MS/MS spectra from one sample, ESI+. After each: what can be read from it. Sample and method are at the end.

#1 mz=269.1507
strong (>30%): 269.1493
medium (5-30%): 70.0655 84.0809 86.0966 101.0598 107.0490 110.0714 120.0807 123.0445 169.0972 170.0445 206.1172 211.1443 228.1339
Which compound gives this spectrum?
Tentative composition C13H21N2O4+. A better scan would help confirm this. Eluted at 0.7 min.
Peak assignments: 70.0655: C4H8N+; 84.0809: C5H10N+; 86.0966: C5H12N+; 101.0598: C5H9O2+; 107.0490: C7H7O+; 120.0807: C8H10N+; 123.0445: C7H7O2+; 169.0972: C8H13N2O2+; 170.0445: C7H8NO4+ (loss of C6H13N); 206.1172: C12H16NO2+ (loss of CH5NO2); 211.1443: C11H19N2O2+ (loss of C2H2O2); 269.1493: precursor

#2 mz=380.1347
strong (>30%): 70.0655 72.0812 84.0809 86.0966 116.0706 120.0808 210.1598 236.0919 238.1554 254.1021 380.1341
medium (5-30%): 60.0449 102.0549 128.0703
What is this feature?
Tentative composition C18H22NO8+. A better scan would help confirm this. Eluted at 0.9 min.
Peak assignments: 60.0449: C2H6NO+; 70.0655: C4H8N+; 72.0812: C4H10N+; 84.0809: C5H10N+; 86.0966: C5H12N+; 102.0549: C4H8NO2+; 116.0706: C5H10NO2+; 120.0808: C8H10N+; 128.0703: C6H10NO2+; 236.0919: C12H14NO4+; 254.1021: C12H16NO5+; 380.1341: precursor

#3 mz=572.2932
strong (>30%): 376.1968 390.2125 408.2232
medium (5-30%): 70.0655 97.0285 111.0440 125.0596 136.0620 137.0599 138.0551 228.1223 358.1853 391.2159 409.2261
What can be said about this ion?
Small ions: 70.0655 C4H8N+. Often a marker: 70.0655 (proline immonium); isomers are possible. Eluted at 0.5 min.

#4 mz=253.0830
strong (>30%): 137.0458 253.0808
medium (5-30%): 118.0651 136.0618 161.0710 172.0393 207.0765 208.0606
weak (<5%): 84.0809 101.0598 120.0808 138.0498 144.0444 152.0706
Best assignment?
Composition C11H13N2O5+; not identified further. A better scan would help confirm this. Eluted at 0.4 min.

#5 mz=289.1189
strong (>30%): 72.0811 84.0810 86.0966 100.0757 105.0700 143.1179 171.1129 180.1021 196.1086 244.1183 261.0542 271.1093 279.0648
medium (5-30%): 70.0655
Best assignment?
Likely formula C15H16N2O4 ([M+H]+, ion C15H17N2O4+). A better scan would help confirm this. Eluted at 1.0 min.
Peak assignments: 70.0655: C4H8N+; 72.0811: C4H10N+; 84.0810: C5H10N+; 86.0966: C5H12N+; 100.0757: C5H10NO+; 105.0700: C8H9+; 180.1021: C10H14NO2+; 271.1093: C15H15N2O3+ (loss of H2O)
Chance of each structure for C15H16N2O4 [M+H]+: Apaziquone, Cn1c(C=CCO)c(CO)c2c1C(=O)C=C(N1CC1)C2=O 0.18; none of these 0.82

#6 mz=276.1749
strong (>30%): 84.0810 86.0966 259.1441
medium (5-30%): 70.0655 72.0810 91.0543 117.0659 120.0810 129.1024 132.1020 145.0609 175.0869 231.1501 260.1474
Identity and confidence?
Small ions: 120.0810 C8H10N+, 91.0543 C7H7+, 86.0966 C5H12N+, 84.0810 C5H10N+, 72.0810 C4H10N+, 70.0655 C4H8N+. Often a marker: 120.0810 (phenylalanine immonium), 86.0966 (leucine or isoleucine immonium), 84.0810 (lysine or pipecolate immonium); isomers are possible. Eluted at 0.7 min.

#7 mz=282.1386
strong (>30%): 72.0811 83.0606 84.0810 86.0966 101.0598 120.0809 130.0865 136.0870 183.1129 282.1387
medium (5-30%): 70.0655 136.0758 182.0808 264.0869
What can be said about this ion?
Tentative composition C12H20N5OS+. This ion alone may not settle the call. Eluted at 0.9 min.
Peak assignments: 70.0655: C4H8N+; 72.0811: C4H10N+; 83.0606: C4H7N2+; 84.0810: C5H10N+; 86.0966: C5H12N+; 120.0809: C8H10N+; 136.0758: C8H10NO+; 136.0870: C7H10N3+; 282.1387: precursor

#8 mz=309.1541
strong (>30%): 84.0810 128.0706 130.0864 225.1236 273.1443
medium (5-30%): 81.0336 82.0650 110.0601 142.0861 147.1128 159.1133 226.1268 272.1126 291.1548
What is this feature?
Small ions: 84.0810 C5H10N+, 82.0650 C5H8N+. Often a marker: 84.0810 (lysine or pipecolate immonium); isomers are possible. Eluted at 0.2 min.

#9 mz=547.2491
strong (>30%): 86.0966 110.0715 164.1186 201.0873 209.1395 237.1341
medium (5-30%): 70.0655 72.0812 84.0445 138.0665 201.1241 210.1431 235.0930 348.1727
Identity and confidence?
Likely formula C25H34N6O8 ([M+H]+, ion C25H35N6O8+). Eluted at 0.9 min.
Peak assignments: 70.0655: C4H8N+; 72.0812: C4H10N+; 84.0445: C4H6NO+; 86.0966: C5H12N+; 110.0715: C5H8N3+; 138.0665: C6H8N3O+; 164.1186: C9H14N3+; 201.1241: C9H17N2O3+
Chance of each structure for C25H34N6O8 [M+H]+: CC(C)C(NC(=O)C(N)Cc1cnc[nH]1)C(=O)NC(CCC(=O)O)C(=O)NC(Cc1ccc(O)cc1)C(=O)O (in silico) 0.15; CC(C)C(NC(=O)C(N)Cc1cnc[nH]1)C(=O)NC(Cc1ccc(O)cc1)C(=O)NC(CCC(=O)O)C(=O)O (in silico) 0.03; none of these 0.82

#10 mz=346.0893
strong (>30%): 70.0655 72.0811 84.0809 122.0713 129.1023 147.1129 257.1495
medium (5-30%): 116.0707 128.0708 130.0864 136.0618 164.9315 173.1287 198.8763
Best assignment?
Small ions: 116.0707 C5H10NO2+, 84.0809 C5H10N+, 72.0811 C4H10N+, 70.0655 C4H8N+. Often a marker: 84.0809 (lysine or pipecolate immonium), 70.0655 (proline immonium); isomers are possible. Eluted at 0.3 min.

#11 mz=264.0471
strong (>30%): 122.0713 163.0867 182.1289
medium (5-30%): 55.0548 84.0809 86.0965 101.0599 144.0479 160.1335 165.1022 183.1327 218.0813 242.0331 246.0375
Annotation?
Tentative composition C10H11NNaO6+. Eluted at 0.7 min.

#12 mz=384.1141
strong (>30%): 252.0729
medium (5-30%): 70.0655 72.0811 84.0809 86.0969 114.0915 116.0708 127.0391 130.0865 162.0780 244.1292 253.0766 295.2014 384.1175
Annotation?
[M+H]+ of C14H17N5O8, probably S-N6-succinyladenosine, O=C(O)CC(Nc1ncnc2c1ncn2C1OC(CO)C(O)C1O)C(=O)O. Eluted at 0.7 min.
Peak assignments: 70.0655: C4H8N+; 72.0811: C4H10N+; 84.0809: C5H10N+; 86.0969: C5H12N+; 114.0915: C6H12NO+; 116.0708: C5H10NO2+; 127.0391: C6H7O3+; 130.0865: C6H12NO2+; 162.0780: C7H8N5+; 252.0729: C9H10N5O4+ from *n1cnc2c(NC(CC(=O)O)C(=O)O)ncnc21; 384.1175: precursor
Chance of each structure for C14H17N5O8 [M+H]+: S-N6-succinyladenosine, O=C(O)CC(Nc1ncnc2c1ncn2C1OC(CO)C(O)C1O)C(=O)O 0.89; none of these 0.11

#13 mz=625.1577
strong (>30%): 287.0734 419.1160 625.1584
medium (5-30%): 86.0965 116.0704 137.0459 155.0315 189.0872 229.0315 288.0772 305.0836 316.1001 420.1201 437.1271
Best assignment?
Likely formula C22H34O19 ([M+Na]+, ion C22H34NaO19+). Likely class: Organooxygen compounds. Eluted at 0.4 min.
Peak assignments: 155.0315: C5H8NaO4+; 229.0315: C7H10NaO7+; 287.0734: C10H16NaO8+; 305.0836: C10H18NaO9+; 625.1584: precursor
Chance of each structure for C22H34O19 [M+Na]+: Ribocitrin, O=C(O)CCC(CC(=O)O)(OC1OC(CO)C(OC2OC(CO)C(O)C2OC2OC(CO)C(O)C2O)C1O)C(=O)O 0.46; O=C(O)CCC(CC(=O)O)(OC1OC(CO)C(OC2OC(CO)C(O)C2O)C1OC1OC(CO)C(O)C1O)C(=O)O 0.18; none of these 0.36

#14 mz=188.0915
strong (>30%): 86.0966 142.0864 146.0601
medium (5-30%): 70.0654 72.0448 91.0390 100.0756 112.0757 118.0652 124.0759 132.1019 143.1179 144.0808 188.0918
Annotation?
Likely formula C8H13NO4 ([M+H]+, ion C8H14NO4+). Eluted at 0.9 min.
Peak assignments: 70.0654: C4H8N+; 72.0448: C3H6NO+; 86.0966: C5H12N+; 91.0390: C3H7O3+ (loss of C5H7NO); 100.0756: C5H10NO+ (loss of C3H4O3); 112.0757: C6H10NO+ (loss of C2H4O3); 124.0759: C7H10NO+ (loss of CH2O2 + H2O); 132.1019: C6H14NO2+ (loss of C2O2); 142.0864: C7H12NO2+ (loss of CH2O2); 188.0918: precursor

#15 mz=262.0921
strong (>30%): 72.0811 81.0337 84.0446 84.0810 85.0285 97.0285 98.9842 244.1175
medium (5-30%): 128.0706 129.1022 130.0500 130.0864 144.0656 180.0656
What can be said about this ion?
Likely formula C10H15NO7 ([M+H]+, ion C10H16NO7+). Likely class: Carboxylic acids and derivatives. Eluted at 0.3 min.
Peak assignments: 72.0811: C4H10N+; 81.0337: C5H5O+; 84.0446: C4H6NO+; 84.0810: C5H10N+; 85.0285: C4H5O2+; 97.0285: C5H5O2+; 128.0706: C6H10NO2+; 130.0500: C5H8NO3+; 130.0864: C6H12NO2+; 144.0656: C6H10NO3+; 180.0656: C9H10NO3+ (loss of CH6O4)

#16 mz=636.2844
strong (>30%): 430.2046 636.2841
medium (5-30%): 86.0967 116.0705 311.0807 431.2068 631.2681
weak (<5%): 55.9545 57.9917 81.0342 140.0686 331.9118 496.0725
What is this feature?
Small ions: 116.0705 C5H10NO2+, 86.0967 C5H12N+. Eluted at 0.7 min.

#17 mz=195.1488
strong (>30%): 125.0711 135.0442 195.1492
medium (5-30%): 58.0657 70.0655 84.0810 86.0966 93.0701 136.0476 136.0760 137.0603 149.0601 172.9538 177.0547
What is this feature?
Tentative composition C11H19N2O+. Eluted at 0.8 min.
Peak assignments: 58.0657: C3H8N+; 70.0655: C4H8N+; 84.0810: C5H10N+; 86.0966: C5H12N+; 93.0701: C7H9+; 125.0711: C6H9N2O+ (loss of C5H10); 136.0760: C8H10NO+ (loss of C3H9N); 195.1492: precursor

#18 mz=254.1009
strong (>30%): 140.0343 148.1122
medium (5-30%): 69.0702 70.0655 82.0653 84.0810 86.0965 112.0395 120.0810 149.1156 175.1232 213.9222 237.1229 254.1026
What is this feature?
Likely formula C12H15NO5 ([M+H]+, ion C12H16NO5+). Eluted at 0.8 min.
Peak assignments: 69.0702: C5H9+; 70.0655: C4H8N+; 82.0653: C5H8N+; 84.0810: C5H10N+; 86.0965: C5H12N+; 112.0395: C5H6NO2+; 120.0810: C8H10N+; 140.0343: C6H6NO3+; 148.1122: C10H14N+; 254.1026: precursor

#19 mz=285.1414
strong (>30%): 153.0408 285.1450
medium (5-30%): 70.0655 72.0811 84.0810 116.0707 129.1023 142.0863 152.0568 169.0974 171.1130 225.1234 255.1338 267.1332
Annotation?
Tentative composition C11H22N2NaO5+. This ion alone may not settle the call. Eluted at 0.5 min.

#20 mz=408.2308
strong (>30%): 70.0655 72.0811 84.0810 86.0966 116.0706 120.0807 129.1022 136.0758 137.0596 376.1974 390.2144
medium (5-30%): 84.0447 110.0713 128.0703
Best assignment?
Small ions: 120.0807 C8H10N+, 116.0706 C5H10NO2+, 86.0966 C5H12N+, 84.0810 C5H10N+, 84.0447 C4H6NO+, 72.0811 C4H10N+, 70.0655 C4H8N+. Often a marker: 120.0807 (phenylalanine immonium), 86.0966 (leucine or isoleucine immonium), 84.0810 (lysine or pipecolate immonium); isomers are possible. Eluted at 0.5 min.

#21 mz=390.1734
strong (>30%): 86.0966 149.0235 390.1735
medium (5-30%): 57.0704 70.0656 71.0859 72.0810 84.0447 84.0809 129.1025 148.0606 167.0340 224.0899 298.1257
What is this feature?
Tentative composition C17H28NO9+. The call may need more than this one scan. Eluted at 0.7 min.
Peak assignments: 57.0704: C4H9+; 71.0859: C5H11+; 149.0235: C8H5O3+; 167.0340: C8H7O4+; 390.1735: precursor

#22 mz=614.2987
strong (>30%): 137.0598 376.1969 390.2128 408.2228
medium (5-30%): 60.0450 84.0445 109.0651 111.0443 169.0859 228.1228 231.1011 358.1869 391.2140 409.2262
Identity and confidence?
Small ions: 84.0445 C4H6NO+, 60.0450 C2H6NO+. Eluted at 0.7 min.

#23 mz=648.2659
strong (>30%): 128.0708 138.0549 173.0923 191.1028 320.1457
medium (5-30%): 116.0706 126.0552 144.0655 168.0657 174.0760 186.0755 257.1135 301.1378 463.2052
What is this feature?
Likely formula C26H41N5O14 ([M+H]+, ion C26H42N5O14+). Eluted at 0.6 min.
Peak assignments: 116.0706: C5H10NO2+; 126.0552: C6H8NO2+; 128.0708: C6H10NO2+; 138.0549: C7H8NO2+; 144.0655: C6H10NO3+; 168.0657: C8H10NO3+; 173.0923: C7H13N2O3+; 174.0760: C7H12NO4+; 186.0755: C8H12NO4+; 191.1028: C7H15N2O4+; 257.1135: C11H17N2O5+; 320.1457: C12H22N3O7+
Chance of each structure: CC(=O)NC1C2OCC(O2)C(O)C1OC(C)C(=O)NC(C)C(=O)NC(CCC(=O)NC(CCCC(N)C(=O)O)C(=O)O)C(=O)O as [M+H]+ 0.21; CC(=O)NC1C(O)OC(CO)C(O)C1OC(C)C(=O)NC(C)C(=O)NC(CCC(=O)NC(CCCC(N)C(=O)O)C(=O)O)C(=O)O as [M+H-H2O]+ 0.13; none of these 0.66

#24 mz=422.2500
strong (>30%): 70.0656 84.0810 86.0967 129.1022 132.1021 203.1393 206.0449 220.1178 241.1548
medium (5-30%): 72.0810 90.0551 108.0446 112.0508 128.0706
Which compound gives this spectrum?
Tentative composition C18H36N3O8+. The call may need more than this one scan. Eluted at 0.6 min.
Peak assignments: 70.0656: C4H8N+; 72.0810: C4H10N+; 84.0810: C5H10N+; 86.0967: C5H12N+; 90.0551: C3H8NO2+; 108.0446: C6H6NO+; 112.0508: C4H6N3O+; 128.0706: C6H10NO2+; 129.1022: C6H13N2O+; 132.1021: C6H14NO2+; 203.1393: C9H19N2O3+; 206.0449: C10H8NO4+; 220.1178: C9H18NO5+; 241.1548: C12H21N2O3+

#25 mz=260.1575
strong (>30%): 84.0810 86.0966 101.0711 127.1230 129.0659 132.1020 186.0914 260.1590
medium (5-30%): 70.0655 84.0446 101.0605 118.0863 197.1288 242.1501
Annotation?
Small ions: 118.0863 C5H12NO2+, 86.0966 C5H12N+. Often a marker: 86.0966 (leucine or isoleucine immonium); isomers are possible. Eluted at 0.8 min.

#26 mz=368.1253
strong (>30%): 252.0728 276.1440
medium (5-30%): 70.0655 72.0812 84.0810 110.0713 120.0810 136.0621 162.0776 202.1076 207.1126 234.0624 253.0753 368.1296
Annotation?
Small ions: 120.0810 C8H10N+, 84.0810 C5H10N+, 72.0812 C4H10N+, 70.0655 C4H8N+. Often a marker: 84.0810 (lysine or pipecolate immonium); isomers are possible. Eluted at 0.8 min.

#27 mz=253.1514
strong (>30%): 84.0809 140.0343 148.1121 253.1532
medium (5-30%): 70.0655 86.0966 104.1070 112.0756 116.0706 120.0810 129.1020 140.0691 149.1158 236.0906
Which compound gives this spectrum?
Likely formula C11H22N2O3 ([M+Na]+, ion C11H22N2NaO3+). Likely class: Carboxylic acids and derivatives. Eluted at 0.7 min.
Peak assignments: 70.0655: C4H8N+; 84.0809: C5H10N+; 86.0966: C5H12N+; 104.1070: C5H14NO+; 112.0756: C6H10NO+; 116.0706: C5H10NO2+; 120.0810: C8H10N+; 129.1020: C6H13N2O+; 140.0691: C5H11NNaO2+; 148.1121: C10H14N+; 253.1532: precursor

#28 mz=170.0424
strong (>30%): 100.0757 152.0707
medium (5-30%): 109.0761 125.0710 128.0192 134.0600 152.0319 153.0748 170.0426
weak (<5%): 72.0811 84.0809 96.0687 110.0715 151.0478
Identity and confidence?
Composition C5H9NNaO4+; not identified further. Much of the strong signal is not assigned to this ion. Eluted at 0.3 min.

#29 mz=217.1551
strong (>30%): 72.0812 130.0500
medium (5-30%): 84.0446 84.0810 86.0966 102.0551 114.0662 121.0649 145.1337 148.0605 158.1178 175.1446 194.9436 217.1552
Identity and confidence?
Likely formula C10H20N2O3 ([M+H]+, ion C10H21N2O3+). Likely class: Carboxylic acids and derivatives. Eluted at 0.8 min.
Peak assignments: 72.0812: C4H10N+; 84.0446: C4H6NO+; 84.0810: C5H10N+; 86.0966: C5H12N+; 102.0551: C4H8NO2+; 121.0649: C8H9O+ (loss of C2H12N2O2); 130.0500: C5H8NO3+ (loss of C5H13N); 145.1337: C7H17N2O+ (loss of C3H4O2); 158.1178: C8H16NO2+ (loss of C2H5NO); 175.1446: C8H19N2O2+ (loss of C2H2O); 217.1552: precursor

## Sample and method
Sample origin: Mus musculus
Mass spectrometer: Q Exactive
Study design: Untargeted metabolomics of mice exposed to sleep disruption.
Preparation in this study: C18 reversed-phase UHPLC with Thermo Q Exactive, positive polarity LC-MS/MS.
Strain: C57BL/6N
Method: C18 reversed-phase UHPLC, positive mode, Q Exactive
Treatment: sleep disruption (group not specified)
Study: ONR MouseStudy
